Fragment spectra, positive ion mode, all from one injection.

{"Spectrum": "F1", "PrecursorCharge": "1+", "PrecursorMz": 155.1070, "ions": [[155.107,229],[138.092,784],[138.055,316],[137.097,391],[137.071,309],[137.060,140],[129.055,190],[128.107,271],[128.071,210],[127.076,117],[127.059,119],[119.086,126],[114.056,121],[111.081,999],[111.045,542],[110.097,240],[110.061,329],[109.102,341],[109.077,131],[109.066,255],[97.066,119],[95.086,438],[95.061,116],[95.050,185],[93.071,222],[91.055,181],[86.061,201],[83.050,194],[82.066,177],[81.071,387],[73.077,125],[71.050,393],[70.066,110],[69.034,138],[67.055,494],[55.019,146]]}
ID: Losses from the precursor: H2O to 137.097, CH2O2 to 109.102, C2H6O to 109.066, C2H4O2 to 95.086. Small ions: 137.097 C9H13O+, 127.076 C7H11O2+, 111.081 C7H11O+, 111.045 C6H7O2+, 110.097 C7H12N+, 110.061 C6H8NO+, 109.102 C8H13+, 109.077 C6H9N2+, 109.066 C7H9O+, 97.066 C6H9O+, 95.086 C7H11+, 95.061 C5H7N2+, 95.050 C6H7O+, 93.071 C7H9+, 86.061 C4H8NO+, 83.050 C5H7O+, 82.066 C5H8N+, 81.071 C6H9+, 71.050 C4H7O+, 69.034 C4H5O+, 67.055 C5H7+. RT 4.2 min.

{"Spectrum": "F2", "PrecursorCharge": "1+", "PrecursorMz": 214.1078, "ions": [[214.109,391,"C10H16NO4+ precursor"],[197.129,88],[197.093,222],[197.073,126],[196.135,155],[196.098,588,"C10H14NO3+ (loss of H2O)"],[187.088,291],[186.080,354],[179.083,341],[169.077,184],[168.103,999,"C9H14NO2+ (loss of CH2O2)"],[161.072,74],[151.087,130],[151.076,159,"C9H11O2+ (loss of CH5NO2)"],[150.092,75,"C9H12NO+ (loss of CH2O2 + H2O)"],[140.108,140,"C8H14NO+ (loss of C2H2O3)"],[137.071,803],[137.061,112,"C8H9O2+ (loss of C2H7NO2)"],[126.092,133,"C7H12NO+ (loss of C3H4O3)"],[126.056,78,"C6H8NO2+ (loss of C4H8O2)"],[125.072,160],[116.072,75,"C5H10NO2+ (loss of C5H6O2)"],[109.077,140],[108.053,120],[108.046,117,"C6H6NO+"],[98.097,74,"C6H12N+"],[98.061,75,"C5H8NO+"],[86.097,69,"C5H12N+"],[83.050,74,"C5H7O+"],[81.071,69,"C6H9+"],[81.034,256,"C5H5O+"],[80.050,747,"C5H6N+"],[74.097,240,"C4H12N+"],[72.082,207,"C4H10N+"],[71.050,65,"C4H7O+"],[70.066,391,"C4H8N+"]]}
ID: Ion C10H16NO4+, likely [M+H]+ of C10H15NO4; structure open. Estimated probability 0.87. RT 4.4 min.
Possible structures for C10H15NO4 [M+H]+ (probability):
  kainic acid, C=C(C)C1CNC(C(=O)O)C1CC(=O)O 34%
  something else 66%

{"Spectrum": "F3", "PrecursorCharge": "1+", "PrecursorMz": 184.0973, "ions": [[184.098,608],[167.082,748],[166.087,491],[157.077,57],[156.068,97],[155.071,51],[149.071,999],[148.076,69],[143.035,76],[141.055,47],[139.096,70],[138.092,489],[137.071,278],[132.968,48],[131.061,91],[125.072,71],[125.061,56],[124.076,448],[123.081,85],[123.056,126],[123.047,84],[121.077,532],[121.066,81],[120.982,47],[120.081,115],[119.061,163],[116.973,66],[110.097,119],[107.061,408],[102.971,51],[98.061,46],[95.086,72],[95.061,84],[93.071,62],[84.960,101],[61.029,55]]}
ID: Composition C9H14NO3+; not identified further. Another ion of the same compound would help confirm this. Some main peaks are unassigned, so the spectrum may be mixed. RT 4.4 min.

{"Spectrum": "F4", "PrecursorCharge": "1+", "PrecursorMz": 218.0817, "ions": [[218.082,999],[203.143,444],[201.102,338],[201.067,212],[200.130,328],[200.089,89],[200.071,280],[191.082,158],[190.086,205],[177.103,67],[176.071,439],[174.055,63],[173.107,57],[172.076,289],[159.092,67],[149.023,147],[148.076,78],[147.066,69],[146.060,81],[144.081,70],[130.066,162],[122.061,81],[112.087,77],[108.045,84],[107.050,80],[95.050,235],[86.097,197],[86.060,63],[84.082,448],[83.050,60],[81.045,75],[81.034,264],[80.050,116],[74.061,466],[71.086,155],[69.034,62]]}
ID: Composition C12H12NO3+; not identified further. RT 4.4 min.

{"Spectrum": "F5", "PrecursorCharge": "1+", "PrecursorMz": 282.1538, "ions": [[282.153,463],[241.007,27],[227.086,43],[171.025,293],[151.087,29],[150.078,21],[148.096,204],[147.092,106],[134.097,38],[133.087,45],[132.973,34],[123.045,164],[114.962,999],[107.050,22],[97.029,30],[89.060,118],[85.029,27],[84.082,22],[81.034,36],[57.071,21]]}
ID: Small ions: 123.045 C7H7O2+, 89.060 C4H9O2+. RT 4.3 min.

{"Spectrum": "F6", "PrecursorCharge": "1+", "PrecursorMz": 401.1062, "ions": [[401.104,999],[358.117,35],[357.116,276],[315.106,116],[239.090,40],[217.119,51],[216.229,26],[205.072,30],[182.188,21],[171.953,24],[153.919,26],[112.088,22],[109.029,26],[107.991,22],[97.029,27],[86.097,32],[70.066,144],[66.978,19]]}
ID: Losses from the precursor: C3H2O3 to 315.106. Small ions: 112.088 C5H10N3+, 109.029 C6H5O2+, 97.029 C5H5O2+, 86.097 C5H12N+, 70.066 C4H8N+. Commonly read as 70.066 (proline immonium), though other structures fit. Ranked ion formulas (unconfirmed): C13H17N6O9+, score 0.37. RT 4.3 min.

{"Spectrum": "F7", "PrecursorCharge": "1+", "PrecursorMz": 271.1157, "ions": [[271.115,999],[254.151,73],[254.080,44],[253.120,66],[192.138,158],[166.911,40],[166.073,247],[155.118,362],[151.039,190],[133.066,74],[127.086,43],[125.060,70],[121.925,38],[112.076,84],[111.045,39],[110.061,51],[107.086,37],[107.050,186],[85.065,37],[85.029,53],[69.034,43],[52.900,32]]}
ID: Small ions: 166.073 C6H8N5O+, 112.076 C6H10NO+, 110.061 C6H8NO+, 107.086 C8H11+, 107.050 C7H7O+, 85.065 C5H9O+, 85.029 C4H5O2+, 69.034 C4H5O+. RT 4.3 min.

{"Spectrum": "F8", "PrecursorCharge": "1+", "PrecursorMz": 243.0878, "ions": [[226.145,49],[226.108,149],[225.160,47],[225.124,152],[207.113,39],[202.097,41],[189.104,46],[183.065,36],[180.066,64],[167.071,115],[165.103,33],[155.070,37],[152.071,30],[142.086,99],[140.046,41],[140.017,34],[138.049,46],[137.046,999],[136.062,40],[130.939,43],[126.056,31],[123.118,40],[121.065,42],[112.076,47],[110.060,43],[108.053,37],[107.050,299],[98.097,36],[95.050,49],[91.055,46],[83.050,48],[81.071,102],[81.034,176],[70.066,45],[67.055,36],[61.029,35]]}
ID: Ranked ion formulas (unconfirmed): C12H11N4O2+, score 0.53. Top candidate: [M+H]+ of C12H10N4O2. Under C12H11N4O2+: fragments: 140.046 C5H6N3O2+, 137.046 C5H5N4O+, 121.065 C8H9O+, 110.060 C6H8NO+, 107.050 C7H7O+, 95.050 C6H7O+, 91.055 C7H7+, 83.050 C5H7O+, 81.034 C5H5O+. RT 4.2 min.

{"Spectrum": "F9", "PrecursorCharge": "1+", "PrecursorMz": 243.1344, "ions": [[243.135,320,"C11H19N2O4+ precursor"],[226.145,57],[226.108,84,"C11H16NO4+ (loss of NH3)"],[225.160,76],[225.124,186,"C11H17N2O3+ (loss of H2O)"],[207.114,79,"C11H15N2O2+ (loss of 2 H2O)"],[202.097,90],[189.103,66,"C11H13N2O+ (loss of 3 H2O)"],[180.066,175,"C9H10NO3+ (loss of C2H9NO)"],[179.070,55],[167.071,210,"C9H11O3+ (loss of C2H8N2O)"],[155.071,74,"C8H11O3+ (loss of C3H8N2O)"],[142.087,79,"C7H12NO2+"],[137.046,999],[135.092,66,"C8H11N2+"],[133.077,59,"C8H9N2+"],[130.939,60],[126.055,56,"C6H8NO2+"],[124.077,54,"C7H10NO+"],[123.081,58,"C8H11O+"],[121.066,55,"C8H9O+"],[114.091,73,"C6H12NO+"],[114.056,56,"C5H8NO2+"],[110.060,52,"C6H8NO+"],[109.065,50,"C7H9O+"],[107.086,57,"C8H11+"],[107.050,419,"C7H7O+"],[102.092,53,"C5H12NO+"],[98.061,51,"C5H8NO+"],[95.050,71,"C6H7O+"],[93.071,64,"C7H9+"],[91.055,173,"C7H7+"],[84.082,52,"C5H10N+"],[83.050,55,"C5H7O+"],[81.071,182,"C6H9+"],[81.034,323,"C5H5O+"]]}
ID: Ion formula probably C11H19N2O4+. Estimated probability 0.87. RT 4.3 min.

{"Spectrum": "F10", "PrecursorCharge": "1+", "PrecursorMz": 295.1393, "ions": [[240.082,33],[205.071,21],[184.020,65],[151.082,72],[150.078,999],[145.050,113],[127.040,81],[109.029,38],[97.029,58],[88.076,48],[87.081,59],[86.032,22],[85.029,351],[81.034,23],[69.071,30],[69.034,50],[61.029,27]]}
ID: Ion C12H23O8+, likely [M+H]+ of C12H22O8; structure open. Some main peaks are unassigned, so the spectrum may be mixed. RT 4.3 min.

{"Spectrum": "F11", "PrecursorCharge": "1+", "PrecursorMz": 268.1548, "ions": [[268.157,169,"C14H22NO4+ precursor"],[261.899,40],[251.138,34],[251.128,38],[251.102,170],[250.742,39],[233.094,54],[208.098,52,"C11H14NO3+ (loss of C3H8O)"],[202.135,43],[191.082,60],[190.086,48],[189.980,32],[177.054,80],[163.087,56],[138.064,140],[137.060,999,"C8H9O2+"],[136.062,244,"C4H10NO4+"],[132.102,182,"C6H14NO2+"],[126.055,66,"C6H8NO2+"],[120.988,34],[120.081,39],[118.932,36],[107.050,337,"C7H7O+"],[97.065,48,"C6H9O+"],[95.086,48,"C7H11+"],[93.070,58,"C7H9+"],[89.061,270],[86.097,156,"C5H12N+"],[85.029,48,"C4H5O2+"],[83.065,32],[83.050,37],[81.071,41,"C6H9+"],[81.034,45,"C5H5O+"],[71.050,35],[67.055,44,"C5H7+"]]}
ID: Ion C14H22NO4+, likely [M+H]+ of C14H21NO4; structure open. Estimated probability 0.85. RT 4.4 min.

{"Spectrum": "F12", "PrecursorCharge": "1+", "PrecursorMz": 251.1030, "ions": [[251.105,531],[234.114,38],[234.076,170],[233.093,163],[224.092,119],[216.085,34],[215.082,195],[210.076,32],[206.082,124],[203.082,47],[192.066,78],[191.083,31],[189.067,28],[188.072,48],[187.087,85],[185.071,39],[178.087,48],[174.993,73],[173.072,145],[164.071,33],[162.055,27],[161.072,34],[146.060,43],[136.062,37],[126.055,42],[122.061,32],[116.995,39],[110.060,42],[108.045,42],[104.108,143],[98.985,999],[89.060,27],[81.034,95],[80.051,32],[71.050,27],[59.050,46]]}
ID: Ion formula probably C12H15N2O4+. RT 4.2 min.

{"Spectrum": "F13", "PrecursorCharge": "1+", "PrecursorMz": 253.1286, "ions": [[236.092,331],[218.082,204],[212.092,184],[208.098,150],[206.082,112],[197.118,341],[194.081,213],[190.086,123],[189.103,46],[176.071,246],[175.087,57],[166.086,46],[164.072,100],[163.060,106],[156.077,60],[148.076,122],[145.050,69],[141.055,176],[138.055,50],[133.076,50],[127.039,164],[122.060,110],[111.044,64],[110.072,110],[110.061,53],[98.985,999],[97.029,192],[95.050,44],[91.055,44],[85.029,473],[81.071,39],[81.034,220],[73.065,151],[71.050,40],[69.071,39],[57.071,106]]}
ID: Ion C10H21O7+, likely [M+H]+ of C10H20O7; structure open. Some main peaks are unassigned, so the spectrum may be mixed. RT 4.2 min.

{"Spectrum": "F14", "PrecursorCharge": "1+", "PrecursorMz": 202.1079, "ions": [[202.109,999,"C9H16NO4+ precursor"],[186.056,300],[185.072,157],[184.133,131],[184.098,182,"C9H14NO3+ (loss of H2O)"],[175.088,166],[174.091,37],[162.077,49,"C6H12NO4+ (loss of C3H4)"],[161.071,40],[160.088,139],[160.076,452],[158.060,58],[157.077,152],[156.102,38,"C8H14NO2+ (loss of CH2O2)"],[156.068,111],[143.035,96,"C6H7O4+ (loss of C3H9N)"],[142.087,200,"C7H12NO2+ (loss of C2H4O2)"],[129.055,38,"C6H9O3+ (loss of C3H7NO)"],[126.055,54,"C6H8NO2+ (loss of C3H8O2)"],[125.024,229,"C6H5O3+ (loss of C3H11NO)"],[121.029,139,"C7H5O2+ (loss of C2H11NO2)"],[110.061,47,"C6H8NO+ (loss of C3H8O3)"],[108.045,59,"C6H6NO+ (loss of C3H10O3)"],[102.092,133,"C5H12NO+"],[97.029,284,"C5H5O2+"],[96.045,44,"C5H6NO+"],[95.050,166,"C6H7O+"],[94.030,35],[86.097,928,"C5H12N+"],[84.081,98,"C5H10N+"],[81.034,124,"C5H5O+"],[70.066,161,"C4H8N+"],[69.071,40,"C5H9+"],[67.055,46,"C5H7+"],[60.082,265,"C3H10N+"],[58.066,52,"C3H8N+"]]}
ID: Ion formula probably C9H16NO4+. Estimated probability 0.65. RT 4.4 min.

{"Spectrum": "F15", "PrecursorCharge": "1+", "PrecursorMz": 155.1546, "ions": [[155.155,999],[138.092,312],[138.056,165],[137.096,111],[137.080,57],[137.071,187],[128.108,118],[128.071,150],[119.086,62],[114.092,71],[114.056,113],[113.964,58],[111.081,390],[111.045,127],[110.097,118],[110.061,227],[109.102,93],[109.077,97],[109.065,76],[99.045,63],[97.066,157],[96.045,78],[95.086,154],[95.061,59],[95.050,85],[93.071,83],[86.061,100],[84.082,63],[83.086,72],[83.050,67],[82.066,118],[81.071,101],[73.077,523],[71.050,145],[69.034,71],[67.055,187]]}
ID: Ion formula probably C9H19N2+. This spectrum alone may not be enough to confirm it. RT 4.3 min.

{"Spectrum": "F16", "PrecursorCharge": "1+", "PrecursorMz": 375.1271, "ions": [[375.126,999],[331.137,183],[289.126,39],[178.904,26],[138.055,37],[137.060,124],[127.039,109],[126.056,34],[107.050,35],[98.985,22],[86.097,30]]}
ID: Small ions: 127.039 C6H7O3+, 126.056 C6H8NO2+, 107.050 C7H7O+, 86.097 C5H12N+. Commonly read as 86.097 (leucine or isoleucine immonium), though other structures fit. RT 4.4 min.

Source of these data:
Sample origin: Cyrtopodium glutiniferum
Instrument: Q Exactive Plus
Preparation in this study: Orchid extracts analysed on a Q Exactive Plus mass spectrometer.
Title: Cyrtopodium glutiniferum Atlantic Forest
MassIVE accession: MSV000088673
